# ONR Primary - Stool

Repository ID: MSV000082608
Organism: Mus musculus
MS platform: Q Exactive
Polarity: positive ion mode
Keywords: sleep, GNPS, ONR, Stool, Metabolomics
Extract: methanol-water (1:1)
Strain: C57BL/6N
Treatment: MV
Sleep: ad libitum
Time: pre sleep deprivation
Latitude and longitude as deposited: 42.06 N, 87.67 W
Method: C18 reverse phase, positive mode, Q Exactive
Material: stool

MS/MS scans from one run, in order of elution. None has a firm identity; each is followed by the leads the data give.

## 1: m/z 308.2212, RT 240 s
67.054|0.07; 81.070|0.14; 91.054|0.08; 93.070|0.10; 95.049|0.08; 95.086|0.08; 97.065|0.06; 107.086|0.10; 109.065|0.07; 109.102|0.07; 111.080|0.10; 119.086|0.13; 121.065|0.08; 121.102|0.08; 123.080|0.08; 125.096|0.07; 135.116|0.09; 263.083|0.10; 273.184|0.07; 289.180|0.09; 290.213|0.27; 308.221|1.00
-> Best ion formula, uncertain: C18H30NO3+.
Annotated peaks: 67.054 C5H7+; 81.070 C6H9+; 91.054 C7H7+; 93.070 C7H9+; 95.049 C6H7O+; 95.086 C7H11+; 97.065 C6H9O+; 107.086 C8H11+; 109.065 C7H9O+; 109.102 C8H13+; 111.080 C7H11O+; 119.086 C9H11+; 121.065 C8H9O+; 121.102 C9H13+; 123.080 C8H11O+; 125.096 C8H13O+; 135.116 C10H15+; 273.184 C18H25O2+ (loss of H2O + NH3); 308.221 precursor

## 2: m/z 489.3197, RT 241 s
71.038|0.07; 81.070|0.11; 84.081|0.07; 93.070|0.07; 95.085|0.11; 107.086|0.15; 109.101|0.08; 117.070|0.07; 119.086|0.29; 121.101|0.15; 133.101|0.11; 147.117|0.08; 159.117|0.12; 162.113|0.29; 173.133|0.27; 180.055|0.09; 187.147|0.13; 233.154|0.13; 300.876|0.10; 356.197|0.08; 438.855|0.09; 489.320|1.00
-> Fragments with one fitting formula: 173.133 C13H17+, 162.113 C7H16NO3+, 159.117 C12H15+, 147.117 C11H15+, 133.101 C10H13+, 121.101 C9H13+, 119.086 C9H11+, 117.070 C9H9+, 109.101 C8H13+, 107.086 C8H11+, 95.085 C7H11+, 93.070 C7H9+, 84.081 C5H10N+, 81.070 C6H9+. Commonly read as 84.081 (lysine or pipecolate immonium), though other structures fit.

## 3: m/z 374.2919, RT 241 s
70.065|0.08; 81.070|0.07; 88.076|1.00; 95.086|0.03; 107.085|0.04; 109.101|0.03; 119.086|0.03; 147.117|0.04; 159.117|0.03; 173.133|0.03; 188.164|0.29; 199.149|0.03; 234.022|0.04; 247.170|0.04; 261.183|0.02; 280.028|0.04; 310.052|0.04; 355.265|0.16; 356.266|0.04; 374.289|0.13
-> Ion C20H40NO5+, likely [M+H]+ of C20H39NO5; structure open.
Annotated peaks: 70.065 C4H8N+; 81.070 C6H9+; 88.076 C4H10NO+; 188.164 C10H22NO2+; 374.289 precursor

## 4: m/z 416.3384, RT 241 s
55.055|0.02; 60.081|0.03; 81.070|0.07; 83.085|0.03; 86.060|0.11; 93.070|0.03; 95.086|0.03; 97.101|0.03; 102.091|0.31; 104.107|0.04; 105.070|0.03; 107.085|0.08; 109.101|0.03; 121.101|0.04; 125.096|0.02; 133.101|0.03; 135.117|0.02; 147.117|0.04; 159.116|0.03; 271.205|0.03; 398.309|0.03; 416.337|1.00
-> Best ion formula, uncertain: C23H46NO5+. A better scan would help confirm this.
Annotated peaks: 55.055 C4H7+; 60.081 C3H10N+; 81.070 C6H9+; 83.085 C6H11+; 86.060 C4H8NO+; 93.070 C7H9+; 95.086 C7H11+; 97.101 C7H13+; 102.091 C5H12NO+; 104.107 C5H14NO+; 105.070 C8H9+; 107.085 C8H11+; 109.101 C8H13+; 121.101 C9H13+; 125.096 C8H13O+; 133.101 C10H13+; 135.117 C10H15+; 147.117 C11H15+; 159.116 C12H15+; 416.337 precursor

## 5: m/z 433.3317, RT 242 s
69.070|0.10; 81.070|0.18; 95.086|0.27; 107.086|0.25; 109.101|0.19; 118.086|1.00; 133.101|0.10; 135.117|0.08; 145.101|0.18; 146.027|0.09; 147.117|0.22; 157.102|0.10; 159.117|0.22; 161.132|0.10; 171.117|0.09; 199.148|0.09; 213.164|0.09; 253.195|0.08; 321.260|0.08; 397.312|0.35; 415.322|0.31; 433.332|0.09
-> Best ion formula, uncertain: C27H45O4+. Likely class: Steroids and steroid derivatives.
Annotated peaks: 69.070 C5H9+; 81.070 C6H9+; 95.086 C7H11+; 107.086 C8H11+; 109.101 C8H13+; 133.101 C10H13+; 135.117 C10H15+; 145.101 C11H13+; 147.117 C11H15+; 157.102 C12H13+; 159.117 C12H15+; 161.132 C12H17+; 171.117 C13H15+; 199.148 C15H19+; 213.164 C16H21+; 397.312 C27H41O2+ (loss of 2 H2O); 415.322 C27H43O3+ (loss of H2O); 433.332 precursor

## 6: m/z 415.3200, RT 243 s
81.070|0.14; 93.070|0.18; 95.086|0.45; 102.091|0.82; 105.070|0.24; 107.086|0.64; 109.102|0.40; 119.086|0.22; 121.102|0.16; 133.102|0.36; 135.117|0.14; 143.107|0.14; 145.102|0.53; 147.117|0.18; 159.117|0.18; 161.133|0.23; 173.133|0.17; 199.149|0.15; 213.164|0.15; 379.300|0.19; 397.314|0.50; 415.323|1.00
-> Ion formula C27H43O3+; adduct and structure open. Likely class: Steroids and steroid derivatives.
Annotated peaks: 81.070 C6H9+; 93.070 C7H9+; 95.086 C7H11+; 105.070 C8H9+; 107.086 C8H11+; 109.102 C8H13+; 119.086 C9H11+; 121.102 C9H13+; 133.102 C10H13+; 135.117 C10H15+; 143.107 C8H15O2+; 145.102 C11H13+; 147.117 C11H15+; 159.117 C12H15+; 161.133 C12H17+; 173.133 C13H17+; 199.149 C15H19+; 213.164 C16H21+; 379.300 C27H39O+ (loss of 2 H2O); 415.323 precursor

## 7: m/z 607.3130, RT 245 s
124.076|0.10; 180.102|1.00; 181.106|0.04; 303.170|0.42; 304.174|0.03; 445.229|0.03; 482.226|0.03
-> Ion C33H43N4O7+, likely [M+H]+ of C33H42N4O7; structure open.
Annotated peaks: 124.076 C7H10NO+; 180.102 C10H14NO2+; 303.170 C17H23N2O3+

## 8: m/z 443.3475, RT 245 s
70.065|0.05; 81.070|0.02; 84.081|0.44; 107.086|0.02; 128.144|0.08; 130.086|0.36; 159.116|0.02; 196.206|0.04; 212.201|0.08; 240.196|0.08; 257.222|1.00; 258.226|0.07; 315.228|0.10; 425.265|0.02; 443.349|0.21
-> Best ion formula, uncertain: C24H47N2O5+. A better scan would help confirm this.
Annotated peaks: 70.065 C4H8N+; 84.081 C5H10N+; 128.144 C8H18N+; 130.086 C6H12NO2+; 196.206 C13H26N+; 212.201 C13H26NO+; 240.196 C14H26NO2+; 257.222 C14H29N2O2+; 315.228 C16H31N2O4+; 443.349 precursor

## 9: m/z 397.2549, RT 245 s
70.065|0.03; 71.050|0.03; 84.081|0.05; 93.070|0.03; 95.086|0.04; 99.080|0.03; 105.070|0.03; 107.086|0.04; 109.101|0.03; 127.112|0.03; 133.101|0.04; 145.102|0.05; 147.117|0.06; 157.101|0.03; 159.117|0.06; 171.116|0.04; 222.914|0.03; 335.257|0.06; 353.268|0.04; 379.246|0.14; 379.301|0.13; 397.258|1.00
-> Fragments with one fitting formula: 171.116 C13H15+, 159.117 C12H15+, 157.101 C12H13+, 147.117 C11H15+, 133.101 C10H13+, 127.112 C8H15O+, 109.101 C8H13+, 107.086 C8H11+, 105.070 C8H9+, 99.080 C6H11O+, 95.086 C7H11+, 93.070 C7H9+, 84.081 C5H10N+, 71.050 C4H7O+, 70.065 C4H8N+. Commonly read as 84.081 (lysine or pipecolate immonium), 70.065 (proline immonium), though other structures fit.

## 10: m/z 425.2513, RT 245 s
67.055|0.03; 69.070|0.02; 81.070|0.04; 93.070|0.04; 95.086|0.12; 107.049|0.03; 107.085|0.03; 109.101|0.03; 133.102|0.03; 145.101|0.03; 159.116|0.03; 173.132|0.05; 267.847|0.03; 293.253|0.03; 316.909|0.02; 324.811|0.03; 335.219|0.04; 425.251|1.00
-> Fragments with one fitting formula: 173.132 C13H17+, 159.116 C12H15+, 145.101 C11H13+, 109.101 C8H13+, 107.085 C8H11+, 95.086 C7H11+, 93.070 C7H9+, 81.070 C6H9+, 69.070 C5H9+, 67.055 C5H7+. Candidate ion formulas, none certain: C21H38NaO7+ (74% of fragment height).

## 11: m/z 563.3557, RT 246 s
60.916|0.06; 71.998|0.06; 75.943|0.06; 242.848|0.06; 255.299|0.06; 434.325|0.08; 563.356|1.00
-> Best ion formula, uncertain: C30H52NaO8+. A better scan would help confirm this.

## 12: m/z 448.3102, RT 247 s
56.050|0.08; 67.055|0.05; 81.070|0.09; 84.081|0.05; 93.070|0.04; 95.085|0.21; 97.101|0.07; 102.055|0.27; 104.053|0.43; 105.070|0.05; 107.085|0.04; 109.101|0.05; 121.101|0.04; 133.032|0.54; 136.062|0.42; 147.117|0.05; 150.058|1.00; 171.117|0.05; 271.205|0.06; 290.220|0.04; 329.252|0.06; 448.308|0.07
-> Fragments with one fitting formula: 171.117 C13H15+, 136.062 C5H6N5+, 109.101 C8H13+, 102.055 C4H8NO2+, 97.101 C7H13+, 95.085 C7H11+, 84.081 C5H10N+, 81.070 C6H9+, 56.050 C3H6N+. Commonly read as 136.062 (protonated adenine), though other structures fit. Candidate ion formulas, none certain: C23H46NO5S+ (85% of fragment height).

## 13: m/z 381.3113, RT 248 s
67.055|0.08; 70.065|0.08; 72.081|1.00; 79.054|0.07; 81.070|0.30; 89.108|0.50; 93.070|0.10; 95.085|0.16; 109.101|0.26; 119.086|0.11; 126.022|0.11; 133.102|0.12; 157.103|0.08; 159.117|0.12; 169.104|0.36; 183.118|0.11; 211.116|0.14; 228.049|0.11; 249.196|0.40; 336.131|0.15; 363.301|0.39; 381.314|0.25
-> Best ion formula, uncertain: C22H41N2O3+. This spectrum alone may not be enough to confirm it.
Annotated peaks: 67.055 C5H7+; 70.065 C4H8N+; 72.081 C4H10N+; 79.054 C6H7+; 81.070 C6H9+; 89.108 C4H13N2+; 93.070 C7H9+; 95.085 C7H11+; 109.101 C8H13+; 119.086 C9H11+; 133.102 C10H13+; 159.117 C12H15+; 183.118 C14H15+; 249.196 C15H25N2O+; 363.301 C22H39N2O2+ (loss of H2O); 381.314 precursor

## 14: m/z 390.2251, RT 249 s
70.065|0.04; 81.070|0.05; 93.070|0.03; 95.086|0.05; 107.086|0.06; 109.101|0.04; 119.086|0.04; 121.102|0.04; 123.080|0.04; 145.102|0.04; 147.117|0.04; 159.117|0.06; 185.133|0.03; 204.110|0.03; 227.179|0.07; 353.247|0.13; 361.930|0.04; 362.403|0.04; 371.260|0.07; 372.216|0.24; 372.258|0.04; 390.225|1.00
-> Best ion formula, uncertain: C20H33NNaO5+.
Annotated peaks: 70.065 C4H8N+; 81.070 C6H9+; 93.070 C7H9+; 95.086 C7H11+; 107.086 C8H11+; 109.101 C8H13+; 119.086 C9H11+; 121.102 C9H13+; 123.080 C8H11O+; 145.102 C11H13+; 147.117 C11H15+; 159.117 C12H15+; 185.133 C14H17+; 227.179 C17H23+; 372.216 C20H31NNaO4+ (loss of H2O); 390.225 precursor

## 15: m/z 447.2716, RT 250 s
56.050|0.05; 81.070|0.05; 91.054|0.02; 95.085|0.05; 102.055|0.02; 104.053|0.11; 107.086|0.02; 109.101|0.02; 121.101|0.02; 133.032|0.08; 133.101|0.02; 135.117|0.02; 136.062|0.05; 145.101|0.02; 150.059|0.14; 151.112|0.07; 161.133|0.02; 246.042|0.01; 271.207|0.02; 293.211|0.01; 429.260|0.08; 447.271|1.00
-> Ion C24H40NaO6+, likely [M+Na]+ of C24H40O6; structure open.

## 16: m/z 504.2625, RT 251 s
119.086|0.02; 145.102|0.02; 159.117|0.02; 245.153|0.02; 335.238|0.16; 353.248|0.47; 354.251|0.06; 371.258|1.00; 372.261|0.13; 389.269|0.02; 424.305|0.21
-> Best ion formula, uncertain: C24H42NO8S+.

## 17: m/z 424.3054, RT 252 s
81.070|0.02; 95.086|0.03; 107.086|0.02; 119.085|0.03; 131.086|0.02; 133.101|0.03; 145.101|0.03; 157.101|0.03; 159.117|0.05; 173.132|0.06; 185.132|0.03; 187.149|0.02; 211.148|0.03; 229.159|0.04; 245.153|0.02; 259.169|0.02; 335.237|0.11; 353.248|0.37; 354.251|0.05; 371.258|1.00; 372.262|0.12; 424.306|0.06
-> Likely 3-Dehydrocholic acid, CC(CCC(=O)O)C1CCC2C3C(O)CC4CC(=O)CCC4(C)C3CC(O)C12C or a close isomer (C24H38O5, [M+NH4]+).
Annotated peaks: 159.117 C12H15+; 173.132 C13H17+; 335.237 C24H31O+ (loss of H11NO4); 353.248 C24H33O2+ (loss of H9NO3); 371.258 C24H35O3+ (loss of 2 H2O + NH3); 424.306 precursor
Structure candidates for C24H38O5 [M+NH4]+, most likely first: 3-Dehydrocholic acid, CC(CCC(=O)O)C1CCC2C3C(O)CC4CC(=O)CCC4(C)C3CC(O)C12C 0.39; something else 0.61

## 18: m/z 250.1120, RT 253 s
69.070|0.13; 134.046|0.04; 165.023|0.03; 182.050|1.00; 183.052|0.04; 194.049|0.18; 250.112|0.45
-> [M+H]+ of C11H15N5S; best candidate, uncertain: N-(3-methylbut-2-enyl)-2-methylsulfanyl-7H-purin-6-amine, CSc1nc(NCC=C(C)C)c2[nH]cnc2n1.
Annotated peaks: 69.070 C5H9+; 134.046 C5H4N5+; 182.050 C6H8N5S+ (loss of C5H8); 194.049 C7H8N5S+ (loss of C4H8); 250.112 precursor
Structure candidates for C11H15N5S [M+H]+, most likely first: N-(3-methylbut-2-enyl)-2-methylsulfanyl-7H-purin-6-amine, CSc1nc(NCC=C(C)C)c2[nH]cnc2n1 0.62; something else 0.38

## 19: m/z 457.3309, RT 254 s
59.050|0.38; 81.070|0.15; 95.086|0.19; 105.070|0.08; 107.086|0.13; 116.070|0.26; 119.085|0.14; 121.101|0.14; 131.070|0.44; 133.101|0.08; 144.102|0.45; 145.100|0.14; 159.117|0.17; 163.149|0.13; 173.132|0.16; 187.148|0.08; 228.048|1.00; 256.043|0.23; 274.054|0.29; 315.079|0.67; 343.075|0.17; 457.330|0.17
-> Ion formula C29H45O4+; adduct and structure open. A better scan would help confirm this. Some main peaks are unassigned, so the spectrum may be mixed.

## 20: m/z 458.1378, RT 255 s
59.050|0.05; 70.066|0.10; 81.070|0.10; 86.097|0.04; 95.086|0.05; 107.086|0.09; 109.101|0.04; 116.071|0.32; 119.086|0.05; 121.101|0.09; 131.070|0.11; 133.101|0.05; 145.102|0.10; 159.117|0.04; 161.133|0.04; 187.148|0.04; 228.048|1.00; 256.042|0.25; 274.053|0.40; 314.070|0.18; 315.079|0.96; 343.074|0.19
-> Best ion formula, uncertain: C22H24N3O6S+. Likely class: Carboxylic acids and derivatives.
Annotated peaks: 59.050 C3H7O+; 70.066 C4H8N+; 81.070 C6H9+; 95.086 C7H11+; 107.086 C8H11+; 109.101 C8H13+; 116.071 C5H10NO2+; 119.086 C9H11+; 121.101 C9H13+; 131.070 C6H11O3+; 133.101 C10H13+; 145.102 C11H13+; 159.117 C12H15+; 228.048 C13H10NOS+; 256.042 C14H10NO2S+; 274.053 C14H12NO3S+; 314.070 C13H16NO6S+; 315.079 C16H15N2O3S+; 343.074 C17H15N2O4S+
Structure candidates for C22H23N3O6S [M+H]+, most likely first: O=C(NC(CO)C(=O)N1CCCC1C(=O)O)C1CSC(c2ccc3ccccc3c2O)=N1 (in silico) 0.16; something else 0.84

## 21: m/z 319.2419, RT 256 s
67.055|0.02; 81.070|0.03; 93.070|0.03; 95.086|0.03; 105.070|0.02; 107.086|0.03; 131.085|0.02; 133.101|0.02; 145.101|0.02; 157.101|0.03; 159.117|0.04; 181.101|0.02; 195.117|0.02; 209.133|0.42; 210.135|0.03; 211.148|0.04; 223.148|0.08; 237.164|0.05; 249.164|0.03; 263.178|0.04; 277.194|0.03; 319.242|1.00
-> Best ion formula, uncertain: C24H31+.
Annotated peaks: 67.055 C5H7+; 81.070 C6H9+; 93.070 C7H9+; 95.086 C7H11+; 105.070 C8H9+; 107.086 C8H11+; 131.085 C10H11+; 133.101 C10H13+; 145.101 C11H13+; 157.101 C12H13+; 159.117 C12H15+; 181.101 C14H13+; 195.117 C15H15+; 209.133 C16H17+; 211.148 C16H19+; 223.148 C17H19+ (loss of C7H12); 237.164 C18H21+ (loss of C6H10); 249.164 C19H21+ (loss of C5H10); 263.178 C20H23+ (loss of C4H8); 277.194 C21H25+ (loss of C3H6); 319.242 precursor

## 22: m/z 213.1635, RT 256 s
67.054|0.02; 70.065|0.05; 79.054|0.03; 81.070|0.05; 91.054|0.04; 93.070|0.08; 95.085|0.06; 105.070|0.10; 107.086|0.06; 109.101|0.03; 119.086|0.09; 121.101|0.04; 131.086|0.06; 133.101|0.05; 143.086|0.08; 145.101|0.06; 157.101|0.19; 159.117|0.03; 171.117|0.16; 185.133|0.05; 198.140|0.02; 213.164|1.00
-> Mass differences fit C2H4 to 185.133, C3H6 to 171.117, C4H8 to 157.101, C5H8 to 145.101. Fragments with one fitting formula: 171.117 C13H15+, 159.117 C12H15+, 157.101 C12H13+, 145.101 C11H13+, 143.086 C11H11+, 133.101 C10H13+, 131.086 C10H11+, 121.101 C9H13+, 119.086 C9H11+, 109.101 C8H13+, 107.086 C8H11+, 105.070 C8H9+, 95.085 C7H11+, 93.070 C7H9+, 91.054 C7H7+, 81.070 C6H9+, 79.054 C6H7+, 67.054 C5H7+. Commonly read as 91.054 (benzyl or tropylium), though other structures fit.
